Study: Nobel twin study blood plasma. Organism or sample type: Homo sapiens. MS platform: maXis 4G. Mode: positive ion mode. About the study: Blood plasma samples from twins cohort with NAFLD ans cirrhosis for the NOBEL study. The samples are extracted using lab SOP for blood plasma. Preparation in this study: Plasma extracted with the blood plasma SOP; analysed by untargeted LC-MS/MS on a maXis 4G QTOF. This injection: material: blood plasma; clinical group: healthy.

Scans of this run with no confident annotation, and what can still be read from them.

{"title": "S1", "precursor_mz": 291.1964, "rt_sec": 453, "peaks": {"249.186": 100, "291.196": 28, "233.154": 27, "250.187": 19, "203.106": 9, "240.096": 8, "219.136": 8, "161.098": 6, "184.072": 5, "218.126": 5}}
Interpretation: Ion formula C18H27O3+; adduct and structure open. This scan alone may not settle the call.
Annotated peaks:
  291.196 precursor
  249.186 C16H25O2+ (loss of C2H2O)
  233.154 C15H21O2+ (loss of C3H6O)
  203.106 C13H15O2+ (loss of C5H12O)
  161.098 C11H13O+ (loss of C7H14O2)
Structure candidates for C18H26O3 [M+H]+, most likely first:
  Octinoxate, CCCCC(CC)COC(=O)C=Cc1ccc(OC)cc1: 0.09
  COc1cc(C)c(OC(C)=O)c2c1C(C)CCC2C(C)C: 0.04
  none of these: 0.87

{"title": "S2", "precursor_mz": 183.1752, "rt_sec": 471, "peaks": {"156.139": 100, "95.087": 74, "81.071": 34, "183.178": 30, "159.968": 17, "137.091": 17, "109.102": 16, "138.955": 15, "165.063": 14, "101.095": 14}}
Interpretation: Tentative composition C12H23O+. Much of the strong signal is not assigned to this ion.

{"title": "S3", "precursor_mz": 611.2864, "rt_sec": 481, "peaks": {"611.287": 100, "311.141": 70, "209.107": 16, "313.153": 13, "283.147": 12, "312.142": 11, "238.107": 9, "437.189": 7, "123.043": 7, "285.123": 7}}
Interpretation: C33H40N4NaO6+; most likely C33H40N4O6 as [M+Na]+. No structure assigned. Class: Tetrapyrroles and derivatives. This ion alone may not settle the call.
Annotated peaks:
  611.287 precursor
  123.043 C5H8NaO2+

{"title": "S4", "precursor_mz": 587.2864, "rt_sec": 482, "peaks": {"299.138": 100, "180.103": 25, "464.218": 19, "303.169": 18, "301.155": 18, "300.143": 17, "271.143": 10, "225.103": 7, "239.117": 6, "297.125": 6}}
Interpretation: C33H39N4O6+; most likely C33H38N4O6 as [M+H]+. No structure assigned. Class: Tetrapyrroles and derivatives.
Annotated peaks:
  464.218 C26H30N3O5+ (loss of C7H9NO)
  301.155 C17H21N2O3+
  299.138 C14H21NO6+•
  297.125 C17H17N2O3+
  271.143 C13H21NO5+•
  239.117 C15H15N2O+
  225.103 C14H13N2O+
  180.103 C10H14NO2+
Structure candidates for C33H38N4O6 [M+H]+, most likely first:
  C=CC1=C(C)C(=Cc2[nH]c(Cc3[nH]c(CC4NC(=O)C(C)=C4C=C)c(C)c3CCC(=O)O)c(CCC(=O)O)c2C)NC1=O: 0.46
  C=CC1=C(C)C(=Cc2[nH]c(Cc3[nH]c(CC4NC(=O)C(C)=C4C=C)c(C)c3CCOC=O)c(CCC(=O)O)c2C)NC1=O: 0.04
  C=CC1=C(C)C(Cc2[nH]c(C3CC(=O)c4c3[nH]c(Cc3[nH]c(C=O)c(C)c3CCO)c4C)c(CCC(=O)O)c2C)NC1=O: 0.03
  none of these: 0.47

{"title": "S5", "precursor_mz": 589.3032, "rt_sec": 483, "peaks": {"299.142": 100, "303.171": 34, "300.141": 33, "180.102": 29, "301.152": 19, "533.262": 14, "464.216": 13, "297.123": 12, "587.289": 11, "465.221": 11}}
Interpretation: [M+H]+ of C33H40N4O6; a weak lead is C=CC1=C(C)C(Cc2[nH]c(Cc3[nH]c(C=C4NC(=O)C(C)=C4CC)c(C)c3CCC(=O)O)c(CCC(=O)O)c2C)NC1=O or something close to it. Class: Tetrapyrroles and derivatives.
Annotated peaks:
  465.221 C30H29N2O3+ (loss of C3H12N2O3)
  303.171 C17H23N2O3+
  301.152 C12H21N4O5+
  300.141 C21H18NO+
  299.142 C17H19N2O3+
  297.123 C17H17N2O3+

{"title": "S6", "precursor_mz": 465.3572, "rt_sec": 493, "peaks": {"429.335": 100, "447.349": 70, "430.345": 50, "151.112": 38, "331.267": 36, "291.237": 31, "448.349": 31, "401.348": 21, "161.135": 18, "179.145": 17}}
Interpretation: Tentative composition C28H49O5+. This ion alone may not settle the call.

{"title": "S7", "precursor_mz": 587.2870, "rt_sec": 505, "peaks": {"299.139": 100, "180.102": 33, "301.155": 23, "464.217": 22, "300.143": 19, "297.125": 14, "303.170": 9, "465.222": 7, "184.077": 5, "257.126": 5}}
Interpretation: C33H39N4O6+; most likely C33H38N4O6 as [M+H]+. No structure assigned. Class: Tetrapyrroles and derivatives.
Annotated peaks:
  464.217 C26H30N3O5+ (loss of C7H9NO)
  303.170 C17H23N2O3+
  301.155 C17H21N2O3+
  299.139 C17H19N2O3+
  297.125 C17H17N2O3+
  257.126 C10H17N4O4+
  184.077 C12H10NO+
  180.102 C10H14NO2+
Structure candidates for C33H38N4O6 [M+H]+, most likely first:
  C=CC1=C(C)C(=Cc2[nH]c(Cc3[nH]c(CC4NC(=O)C(C)=C4C=C)c(C)c3CCC(=O)O)c(CCC(=O)O)c2C)NC1=O: 0.46
  C=CC1=C(C)C(=Cc2[nH]c(Cc3[nH]c(CC4NC(=O)C(C)=C4C=C)c(C)c3CCOC=O)c(CCC(=O)O)c2C)NC1=O: 0.04
  C=CC1=C(C)C(Cc2[nH]c(C3CC(=O)c4c3[nH]c(Cc3[nH]c(C=O)c(C)c3CCO)c4C)c(CCC(=O)O)c2C)NC1=O: 0.03
  none of these: 0.47

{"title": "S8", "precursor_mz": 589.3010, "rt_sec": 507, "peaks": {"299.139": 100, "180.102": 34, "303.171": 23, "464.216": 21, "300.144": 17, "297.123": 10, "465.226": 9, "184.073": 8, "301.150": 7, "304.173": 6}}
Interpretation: [M+H]+ of C33H40N4O6; a weak lead is C=CC1=C(C)C(Cc2[nH]c(Cc3[nH]c(C=C4NC(=O)C(C)=C4CC)c(C)c3CCC(=O)O)c(CCC(=O)O)c2C)NC1=O or something close to it. Class: Tetrapyrroles and derivatives.
Annotated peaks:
  465.226 C28H33O6+ (loss of C5H8N4)
  303.171 C17H23N2O3+
  301.150 C12H21N4O5+
  299.139 C17H19N2O3+
  184.073 C7H10N3O3+
  180.102 C10H14NO2+
